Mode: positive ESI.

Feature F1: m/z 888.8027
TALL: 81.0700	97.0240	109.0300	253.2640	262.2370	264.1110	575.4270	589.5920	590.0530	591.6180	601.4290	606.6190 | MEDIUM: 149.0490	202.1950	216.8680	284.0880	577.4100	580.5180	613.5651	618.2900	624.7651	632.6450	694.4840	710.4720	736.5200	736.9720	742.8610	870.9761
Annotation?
Tentative composition C56H106NO6+. Some main peaks are unassigned, so the spectrum may be mixed. Retention 44.5 min.

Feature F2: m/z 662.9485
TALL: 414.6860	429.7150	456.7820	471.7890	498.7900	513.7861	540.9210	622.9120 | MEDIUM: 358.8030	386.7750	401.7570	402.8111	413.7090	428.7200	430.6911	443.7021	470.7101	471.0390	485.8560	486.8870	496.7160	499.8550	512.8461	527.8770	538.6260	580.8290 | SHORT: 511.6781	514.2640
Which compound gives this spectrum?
Reads as inorganic or metal-containing ion. (p = 0.65). Retention 44.5 min.

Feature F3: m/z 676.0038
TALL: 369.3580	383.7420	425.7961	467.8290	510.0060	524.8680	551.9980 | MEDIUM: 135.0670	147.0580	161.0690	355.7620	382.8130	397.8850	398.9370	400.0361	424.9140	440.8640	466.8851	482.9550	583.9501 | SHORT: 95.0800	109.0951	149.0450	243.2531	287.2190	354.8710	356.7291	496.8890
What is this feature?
Reads as inorganic or metal-containing ion. This scan alone may not settle the call. (p = 0.78). Retention 44.5 min.

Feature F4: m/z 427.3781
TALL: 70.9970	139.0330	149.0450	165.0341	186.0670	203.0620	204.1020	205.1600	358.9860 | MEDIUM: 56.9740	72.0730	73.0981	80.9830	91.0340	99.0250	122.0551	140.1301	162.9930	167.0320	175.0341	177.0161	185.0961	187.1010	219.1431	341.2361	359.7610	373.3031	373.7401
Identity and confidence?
Composition C26H51O4+; not identified further. This scan alone may not settle the call. Some main peaks are unassigned, so the spectrum may be mixed. Retention 44.5 min.

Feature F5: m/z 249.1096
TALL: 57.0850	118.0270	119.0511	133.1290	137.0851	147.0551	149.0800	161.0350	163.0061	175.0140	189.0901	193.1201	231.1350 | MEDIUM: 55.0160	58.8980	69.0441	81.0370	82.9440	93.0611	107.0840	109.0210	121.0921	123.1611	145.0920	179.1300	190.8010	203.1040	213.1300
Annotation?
Tentative composition C12H18NaO4+. Retention 44.6 min.

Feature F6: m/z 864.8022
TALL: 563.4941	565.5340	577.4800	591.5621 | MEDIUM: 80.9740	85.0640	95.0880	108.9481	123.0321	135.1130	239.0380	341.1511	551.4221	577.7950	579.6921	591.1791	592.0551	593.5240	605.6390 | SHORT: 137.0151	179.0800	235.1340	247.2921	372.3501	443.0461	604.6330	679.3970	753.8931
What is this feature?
Tentative composition C54H106NO6+. Some main peaks are unassigned, so the spectrum may be mixed. Retention 44.5 min.

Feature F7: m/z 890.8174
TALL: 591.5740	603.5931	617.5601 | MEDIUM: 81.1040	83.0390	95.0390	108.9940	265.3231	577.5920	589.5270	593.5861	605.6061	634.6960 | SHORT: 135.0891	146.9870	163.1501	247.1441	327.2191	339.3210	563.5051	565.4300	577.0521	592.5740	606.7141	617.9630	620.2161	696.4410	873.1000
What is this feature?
Tentative composition C56H108NO6+. Retention 44.5 min.

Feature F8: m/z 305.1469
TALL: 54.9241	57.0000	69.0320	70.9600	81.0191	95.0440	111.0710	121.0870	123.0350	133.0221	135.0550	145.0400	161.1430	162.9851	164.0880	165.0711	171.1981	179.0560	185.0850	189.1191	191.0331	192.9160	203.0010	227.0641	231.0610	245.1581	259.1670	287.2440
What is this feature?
Tentative composition C14H22N2NaO4+. This ion alone may not settle the call. Retention 44.6 min.

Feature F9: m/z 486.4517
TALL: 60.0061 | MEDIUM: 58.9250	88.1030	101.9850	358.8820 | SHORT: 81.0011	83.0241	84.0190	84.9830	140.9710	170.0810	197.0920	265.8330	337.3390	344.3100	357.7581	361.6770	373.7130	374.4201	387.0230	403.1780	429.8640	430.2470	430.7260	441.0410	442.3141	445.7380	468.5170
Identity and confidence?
Tentative composition C29H60NO4+. Some main peaks are unassigned, so the spectrum may be mixed. Retention 44.5 min.

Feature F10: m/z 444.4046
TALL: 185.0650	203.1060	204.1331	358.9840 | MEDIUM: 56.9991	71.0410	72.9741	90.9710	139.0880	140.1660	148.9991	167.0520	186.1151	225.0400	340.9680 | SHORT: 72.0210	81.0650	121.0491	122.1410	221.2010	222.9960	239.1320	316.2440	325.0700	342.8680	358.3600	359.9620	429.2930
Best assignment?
Tentative composition C26H54NO4+. Some main peaks are unassigned, so the spectrum may be mixed. Retention 44.5 min.

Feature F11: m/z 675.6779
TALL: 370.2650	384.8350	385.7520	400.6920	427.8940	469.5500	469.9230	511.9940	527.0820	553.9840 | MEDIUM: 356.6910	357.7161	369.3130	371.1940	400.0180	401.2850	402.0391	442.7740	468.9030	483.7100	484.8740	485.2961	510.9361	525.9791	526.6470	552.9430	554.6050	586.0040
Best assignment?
Reads as inorganic or metal-containing ion. (p = 0.65). Retention 44.5 min.

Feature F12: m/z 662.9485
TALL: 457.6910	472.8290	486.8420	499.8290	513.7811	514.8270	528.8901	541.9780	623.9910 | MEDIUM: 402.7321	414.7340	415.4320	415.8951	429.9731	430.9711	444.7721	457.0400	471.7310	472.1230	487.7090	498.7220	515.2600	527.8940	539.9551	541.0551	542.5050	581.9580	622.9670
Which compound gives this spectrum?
Reads as inorganic or metal-containing ion. (p = 0.65). Retention 44.5 min.

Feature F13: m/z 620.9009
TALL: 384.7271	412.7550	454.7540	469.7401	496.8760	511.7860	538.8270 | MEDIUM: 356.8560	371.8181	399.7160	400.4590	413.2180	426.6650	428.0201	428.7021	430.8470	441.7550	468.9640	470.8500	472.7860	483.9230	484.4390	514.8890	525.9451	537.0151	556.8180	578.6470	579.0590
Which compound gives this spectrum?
Reads as inorganic or metal-containing ion. (p = 0.65). Retention 44.5 min.

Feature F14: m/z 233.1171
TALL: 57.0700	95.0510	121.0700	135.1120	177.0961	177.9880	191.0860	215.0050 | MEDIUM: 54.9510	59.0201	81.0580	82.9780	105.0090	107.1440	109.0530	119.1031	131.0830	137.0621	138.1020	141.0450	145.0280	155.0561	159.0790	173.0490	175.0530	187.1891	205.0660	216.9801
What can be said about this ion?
Tentative composition C14H17O3+. Some main peaks are unassigned, so the spectrum may be mixed. Retention 44.5 min.

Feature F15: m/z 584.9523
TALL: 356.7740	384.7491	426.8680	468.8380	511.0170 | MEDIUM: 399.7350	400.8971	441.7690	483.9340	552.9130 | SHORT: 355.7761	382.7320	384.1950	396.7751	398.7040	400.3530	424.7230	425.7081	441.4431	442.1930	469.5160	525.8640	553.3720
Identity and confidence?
Reads as inorganic or metal-containing ion. (p = 0.65). Retention 44.5 min.

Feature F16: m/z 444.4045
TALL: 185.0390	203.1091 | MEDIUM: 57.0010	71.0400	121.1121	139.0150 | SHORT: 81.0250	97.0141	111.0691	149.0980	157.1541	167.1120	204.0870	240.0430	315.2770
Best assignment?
Tentative composition C26H54NO4+. This scan alone may not settle the call. Some main peaks are unassigned, so the spectrum may be mixed. Retention 44.5 min.

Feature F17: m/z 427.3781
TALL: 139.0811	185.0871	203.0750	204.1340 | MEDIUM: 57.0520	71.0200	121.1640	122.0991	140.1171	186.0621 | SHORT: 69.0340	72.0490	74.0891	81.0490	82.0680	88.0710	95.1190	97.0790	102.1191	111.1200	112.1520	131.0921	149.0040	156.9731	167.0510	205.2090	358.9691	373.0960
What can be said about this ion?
Composition C26H51O4+; not identified further. This scan alone may not settle the call. Some main peaks are unassigned, so the spectrum may be mixed. Retention 44.5 min.

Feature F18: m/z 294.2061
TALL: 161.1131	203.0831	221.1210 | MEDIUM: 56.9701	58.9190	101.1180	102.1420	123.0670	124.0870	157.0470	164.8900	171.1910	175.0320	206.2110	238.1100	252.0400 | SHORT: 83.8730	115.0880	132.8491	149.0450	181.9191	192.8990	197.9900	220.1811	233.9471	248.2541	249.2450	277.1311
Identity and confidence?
Ion C17H28NO3+, likely [M+H]+ of C17H27NO3; structure open. Some main peaks are unassigned, so the spectrum may be mixed. Retention 44.5 min.

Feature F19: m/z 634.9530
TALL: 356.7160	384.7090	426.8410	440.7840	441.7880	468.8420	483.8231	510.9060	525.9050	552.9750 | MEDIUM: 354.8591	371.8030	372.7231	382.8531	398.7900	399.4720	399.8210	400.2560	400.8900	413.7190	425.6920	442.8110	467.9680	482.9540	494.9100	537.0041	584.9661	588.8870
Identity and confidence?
Reads as inorganic or metal-containing ion. (p = 0.65). Retention 44.5 min.

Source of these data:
Sample origin: Homo sapiens
Instrument: Orbitrap Eclipse
Preparation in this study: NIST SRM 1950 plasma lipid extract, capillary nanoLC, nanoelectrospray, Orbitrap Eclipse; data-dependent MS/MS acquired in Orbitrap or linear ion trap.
Material: plasma (NIST SRM 1950 reference material)
Method: MS/MS in quadrupole linear ion trap
Title: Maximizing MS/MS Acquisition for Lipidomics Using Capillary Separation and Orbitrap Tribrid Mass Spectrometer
Tags: lipidomics, nanoLC, tribrid instrument
MassIVE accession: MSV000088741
